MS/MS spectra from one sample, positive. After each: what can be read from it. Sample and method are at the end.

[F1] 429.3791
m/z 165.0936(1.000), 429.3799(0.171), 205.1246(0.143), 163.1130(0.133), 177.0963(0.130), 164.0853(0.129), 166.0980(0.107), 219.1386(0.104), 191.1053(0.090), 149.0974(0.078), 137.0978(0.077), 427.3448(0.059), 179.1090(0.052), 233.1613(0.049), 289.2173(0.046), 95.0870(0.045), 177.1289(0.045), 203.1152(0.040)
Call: Low-mass fragments fit 163.1130 C11H15O+, 149.0974 C10H13O+. RT = 609 s

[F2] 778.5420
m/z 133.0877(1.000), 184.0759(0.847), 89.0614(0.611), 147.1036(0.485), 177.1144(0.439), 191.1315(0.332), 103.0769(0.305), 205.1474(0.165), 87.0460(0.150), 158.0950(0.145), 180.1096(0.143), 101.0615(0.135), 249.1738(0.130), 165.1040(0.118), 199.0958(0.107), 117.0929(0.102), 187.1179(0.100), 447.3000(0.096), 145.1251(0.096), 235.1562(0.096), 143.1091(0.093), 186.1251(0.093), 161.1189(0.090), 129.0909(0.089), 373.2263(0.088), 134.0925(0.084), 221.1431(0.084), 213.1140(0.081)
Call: Composition C44H77NO8P+; not identified further. This scan alone may not settle the call. RT = 606 s

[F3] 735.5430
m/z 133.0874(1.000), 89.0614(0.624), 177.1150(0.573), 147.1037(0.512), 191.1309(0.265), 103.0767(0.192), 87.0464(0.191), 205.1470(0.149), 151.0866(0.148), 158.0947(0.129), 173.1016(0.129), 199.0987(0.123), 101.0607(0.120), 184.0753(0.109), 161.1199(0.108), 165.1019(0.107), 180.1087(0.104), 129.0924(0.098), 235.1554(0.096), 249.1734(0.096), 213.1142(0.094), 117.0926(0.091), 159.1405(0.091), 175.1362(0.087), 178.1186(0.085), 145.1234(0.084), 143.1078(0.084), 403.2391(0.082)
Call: Low-mass fragments fit 145.1234 C8H17O2+, 143.1078 C8H15O2+, 129.0924 C7H13O2+, 103.0767 C5H11O2+, 101.0607 C5H9O2+. RT = 593 s

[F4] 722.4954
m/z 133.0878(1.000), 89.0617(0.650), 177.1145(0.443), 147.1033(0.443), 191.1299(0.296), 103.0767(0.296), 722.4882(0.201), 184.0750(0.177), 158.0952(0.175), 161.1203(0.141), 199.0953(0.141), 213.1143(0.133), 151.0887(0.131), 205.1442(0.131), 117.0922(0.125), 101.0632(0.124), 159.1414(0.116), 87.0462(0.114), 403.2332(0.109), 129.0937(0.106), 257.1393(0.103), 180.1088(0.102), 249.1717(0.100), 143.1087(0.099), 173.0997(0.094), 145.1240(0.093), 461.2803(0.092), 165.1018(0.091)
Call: Low-mass fragments fit 117.0922 C6H13O2+, 103.0767 C5H11O2+. RT = 612 s

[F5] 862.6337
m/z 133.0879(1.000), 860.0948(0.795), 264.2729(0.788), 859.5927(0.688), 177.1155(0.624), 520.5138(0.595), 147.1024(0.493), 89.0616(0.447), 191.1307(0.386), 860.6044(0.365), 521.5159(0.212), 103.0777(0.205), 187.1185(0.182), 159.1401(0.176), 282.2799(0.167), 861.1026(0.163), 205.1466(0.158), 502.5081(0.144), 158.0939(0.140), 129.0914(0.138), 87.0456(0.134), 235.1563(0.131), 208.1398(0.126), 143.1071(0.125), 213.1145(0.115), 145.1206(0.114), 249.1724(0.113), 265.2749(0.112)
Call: Unassigned. RT = 608 s

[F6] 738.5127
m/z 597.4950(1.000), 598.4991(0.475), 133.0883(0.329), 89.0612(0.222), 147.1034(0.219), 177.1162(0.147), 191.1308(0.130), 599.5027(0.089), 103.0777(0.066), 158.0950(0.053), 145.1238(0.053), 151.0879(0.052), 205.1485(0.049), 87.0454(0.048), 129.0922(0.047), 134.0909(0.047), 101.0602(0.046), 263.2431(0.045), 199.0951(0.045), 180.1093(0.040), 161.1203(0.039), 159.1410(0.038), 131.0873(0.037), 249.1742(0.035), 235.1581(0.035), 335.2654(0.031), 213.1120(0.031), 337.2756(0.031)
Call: Losses from the precursor: C2H8NO4P to 597.4950. Low-mass fragments fit 145.1238 C8H17O2+. RT = 606 s

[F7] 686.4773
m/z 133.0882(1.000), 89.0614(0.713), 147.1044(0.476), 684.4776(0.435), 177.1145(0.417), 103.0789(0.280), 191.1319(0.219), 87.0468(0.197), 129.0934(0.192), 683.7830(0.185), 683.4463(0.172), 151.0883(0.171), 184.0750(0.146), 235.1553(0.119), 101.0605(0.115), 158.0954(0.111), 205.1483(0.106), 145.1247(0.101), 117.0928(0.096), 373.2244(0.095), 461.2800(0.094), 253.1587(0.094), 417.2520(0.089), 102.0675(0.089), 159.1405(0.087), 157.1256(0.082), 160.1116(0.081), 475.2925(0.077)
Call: Low-mass fragments fit 101.0605 C5H9O2+. RT = 603 s

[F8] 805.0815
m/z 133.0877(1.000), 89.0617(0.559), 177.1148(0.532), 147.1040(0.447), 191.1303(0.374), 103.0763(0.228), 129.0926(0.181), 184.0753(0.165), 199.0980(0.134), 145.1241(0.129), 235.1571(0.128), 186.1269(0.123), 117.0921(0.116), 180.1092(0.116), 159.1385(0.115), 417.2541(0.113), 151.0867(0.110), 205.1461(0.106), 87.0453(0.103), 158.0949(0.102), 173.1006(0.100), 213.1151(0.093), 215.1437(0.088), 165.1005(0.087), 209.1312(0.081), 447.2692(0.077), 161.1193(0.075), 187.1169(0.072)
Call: Low-mass fragments fit 129.0926 C7H13O2+, 117.0921 C6H13O2+, 103.0763 C5H11O2+, 87.0453 C4H7O2+. RT = 615 s

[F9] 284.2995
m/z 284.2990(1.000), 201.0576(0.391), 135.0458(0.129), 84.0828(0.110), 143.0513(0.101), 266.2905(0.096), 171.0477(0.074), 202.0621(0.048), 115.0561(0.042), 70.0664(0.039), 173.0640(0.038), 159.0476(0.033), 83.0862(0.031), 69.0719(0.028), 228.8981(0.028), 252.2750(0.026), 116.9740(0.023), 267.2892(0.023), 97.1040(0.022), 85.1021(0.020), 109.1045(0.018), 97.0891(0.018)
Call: Losses from the precursor: H2O to 266.2905. Low-mass fragments fit 83.0862 C6H11+, 70.0664 C4H8N+. RT = 591 s

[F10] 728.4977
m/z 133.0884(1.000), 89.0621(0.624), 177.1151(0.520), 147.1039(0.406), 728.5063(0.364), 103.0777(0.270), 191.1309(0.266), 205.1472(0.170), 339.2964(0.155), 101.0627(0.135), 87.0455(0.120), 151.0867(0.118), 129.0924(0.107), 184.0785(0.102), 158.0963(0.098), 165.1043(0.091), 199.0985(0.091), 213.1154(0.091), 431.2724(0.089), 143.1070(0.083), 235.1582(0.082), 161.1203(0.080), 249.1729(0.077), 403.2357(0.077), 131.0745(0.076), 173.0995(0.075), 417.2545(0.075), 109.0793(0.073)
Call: Low-mass fragments fit 158.0963 C11H12N+, 129.0924 C7H13O2+. RT = 584 s

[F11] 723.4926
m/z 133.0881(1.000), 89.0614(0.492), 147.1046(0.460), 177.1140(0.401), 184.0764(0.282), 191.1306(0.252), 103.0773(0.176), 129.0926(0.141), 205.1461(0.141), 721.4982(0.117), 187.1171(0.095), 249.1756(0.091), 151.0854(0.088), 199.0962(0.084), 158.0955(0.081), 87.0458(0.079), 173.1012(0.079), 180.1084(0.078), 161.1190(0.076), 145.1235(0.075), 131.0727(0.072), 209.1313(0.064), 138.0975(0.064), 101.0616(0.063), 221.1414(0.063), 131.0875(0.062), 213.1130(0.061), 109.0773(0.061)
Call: Composition C39H73NaO8P+; not identified further. This scan alone may not settle the call. Much of the strong signal is not assigned to this ion. RT = 592 s

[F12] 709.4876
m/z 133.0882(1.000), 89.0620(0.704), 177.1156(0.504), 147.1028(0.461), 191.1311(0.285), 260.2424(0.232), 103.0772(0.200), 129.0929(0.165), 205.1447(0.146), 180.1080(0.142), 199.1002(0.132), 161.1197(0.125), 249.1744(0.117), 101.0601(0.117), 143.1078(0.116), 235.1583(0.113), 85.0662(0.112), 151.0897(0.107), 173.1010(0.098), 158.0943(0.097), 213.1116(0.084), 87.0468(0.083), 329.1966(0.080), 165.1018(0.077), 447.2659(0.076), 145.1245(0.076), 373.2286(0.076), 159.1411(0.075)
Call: Low-mass fragments fit 147.1028 C7H15O3+, 143.1078 C8H15O2+. RT = 572 s

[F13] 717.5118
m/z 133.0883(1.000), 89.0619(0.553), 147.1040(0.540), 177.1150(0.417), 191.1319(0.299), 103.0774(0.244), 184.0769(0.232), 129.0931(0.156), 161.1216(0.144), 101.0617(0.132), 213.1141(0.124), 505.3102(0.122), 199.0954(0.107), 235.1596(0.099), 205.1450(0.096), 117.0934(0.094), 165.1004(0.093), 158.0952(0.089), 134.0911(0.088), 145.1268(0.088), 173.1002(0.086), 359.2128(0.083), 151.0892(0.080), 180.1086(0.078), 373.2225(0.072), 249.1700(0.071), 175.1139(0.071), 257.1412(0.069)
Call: Tentative composition C39H74O9P+. This scan alone may not settle the call. Much of the strong signal is not assigned to this ion. RT = 581 s

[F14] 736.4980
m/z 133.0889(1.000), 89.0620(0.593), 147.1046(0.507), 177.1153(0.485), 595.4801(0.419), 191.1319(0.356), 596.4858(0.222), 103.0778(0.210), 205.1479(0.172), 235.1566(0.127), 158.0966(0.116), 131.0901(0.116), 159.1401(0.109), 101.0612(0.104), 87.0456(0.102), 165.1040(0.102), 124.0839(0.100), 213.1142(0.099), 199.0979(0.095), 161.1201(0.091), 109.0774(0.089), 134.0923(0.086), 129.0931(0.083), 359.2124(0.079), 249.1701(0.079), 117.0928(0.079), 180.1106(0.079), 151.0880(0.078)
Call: Losses from the precursor: C2H8NO4P to 595.4801. Low-mass fragments fit 158.0966 C11H12N+, 109.0774 C6H9N2+. RT = 582 s

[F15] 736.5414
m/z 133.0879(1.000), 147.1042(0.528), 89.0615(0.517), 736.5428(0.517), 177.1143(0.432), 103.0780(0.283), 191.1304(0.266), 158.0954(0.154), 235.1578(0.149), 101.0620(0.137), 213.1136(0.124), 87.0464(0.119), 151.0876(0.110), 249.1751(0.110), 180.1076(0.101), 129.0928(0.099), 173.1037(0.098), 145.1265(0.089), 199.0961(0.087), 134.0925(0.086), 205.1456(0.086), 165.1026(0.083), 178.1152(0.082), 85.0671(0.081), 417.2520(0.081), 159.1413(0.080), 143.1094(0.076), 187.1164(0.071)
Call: Low-mass fragments fit 173.1037 C6H13N4O2+, 151.0876 C8H11N2O+. RT = 601 s

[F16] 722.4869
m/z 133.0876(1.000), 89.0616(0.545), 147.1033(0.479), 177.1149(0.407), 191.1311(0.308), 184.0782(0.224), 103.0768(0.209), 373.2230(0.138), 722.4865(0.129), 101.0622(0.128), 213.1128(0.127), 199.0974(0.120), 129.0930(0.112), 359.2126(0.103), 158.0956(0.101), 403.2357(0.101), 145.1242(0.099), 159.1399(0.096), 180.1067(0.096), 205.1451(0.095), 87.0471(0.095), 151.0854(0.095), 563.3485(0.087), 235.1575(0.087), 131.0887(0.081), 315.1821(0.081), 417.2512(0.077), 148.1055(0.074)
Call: Low-mass fragments fit 103.0768 C5H11O2+. RT = 614 s

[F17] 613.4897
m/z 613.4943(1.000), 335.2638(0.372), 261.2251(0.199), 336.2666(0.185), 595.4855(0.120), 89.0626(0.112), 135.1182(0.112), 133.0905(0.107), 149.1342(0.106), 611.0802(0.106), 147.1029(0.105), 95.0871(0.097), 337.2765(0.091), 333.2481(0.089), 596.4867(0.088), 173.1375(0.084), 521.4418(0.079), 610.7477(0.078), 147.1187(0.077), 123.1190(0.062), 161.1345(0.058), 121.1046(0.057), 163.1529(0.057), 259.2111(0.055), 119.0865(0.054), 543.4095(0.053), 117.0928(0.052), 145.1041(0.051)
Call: Low-mass fragments fit 147.1029 C7H15O3+, 135.1182 C10H15+, 119.0865 C9H11+. RT = 575 s

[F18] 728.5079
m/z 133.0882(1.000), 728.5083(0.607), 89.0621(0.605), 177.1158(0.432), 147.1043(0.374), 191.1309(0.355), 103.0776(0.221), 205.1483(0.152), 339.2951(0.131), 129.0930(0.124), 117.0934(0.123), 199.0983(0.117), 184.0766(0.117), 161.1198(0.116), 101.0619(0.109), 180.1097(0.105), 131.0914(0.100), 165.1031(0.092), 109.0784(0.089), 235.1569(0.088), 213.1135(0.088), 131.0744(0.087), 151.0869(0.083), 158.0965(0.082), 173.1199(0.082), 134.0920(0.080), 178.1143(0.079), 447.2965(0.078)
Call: Low-mass fragments fit 158.0965 C11H12N+. RT = 582 s

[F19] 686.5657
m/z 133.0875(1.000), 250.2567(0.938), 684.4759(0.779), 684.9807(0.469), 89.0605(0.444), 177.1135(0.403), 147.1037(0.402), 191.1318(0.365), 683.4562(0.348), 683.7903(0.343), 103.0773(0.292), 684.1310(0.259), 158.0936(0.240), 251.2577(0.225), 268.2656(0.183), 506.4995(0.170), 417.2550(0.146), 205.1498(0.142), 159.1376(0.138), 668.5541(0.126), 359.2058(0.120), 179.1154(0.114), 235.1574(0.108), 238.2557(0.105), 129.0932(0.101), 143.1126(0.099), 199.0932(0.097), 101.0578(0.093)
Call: Low-mass fragments fit 89.0605 C4H9O2+. Commonly read as 89.0605 (polyethylene glycol unit), though other structures fit. RT = 611 s

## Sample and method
Source given for the study: food metagenome
Mass spectrometer: maXis
Preparation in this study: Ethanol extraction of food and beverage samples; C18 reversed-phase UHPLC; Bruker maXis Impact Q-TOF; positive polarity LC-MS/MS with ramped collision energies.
Extract: ethanol
Method: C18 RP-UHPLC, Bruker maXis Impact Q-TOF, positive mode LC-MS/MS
Material: food and beverage
Dataset: Global Foodomics dataset 3500
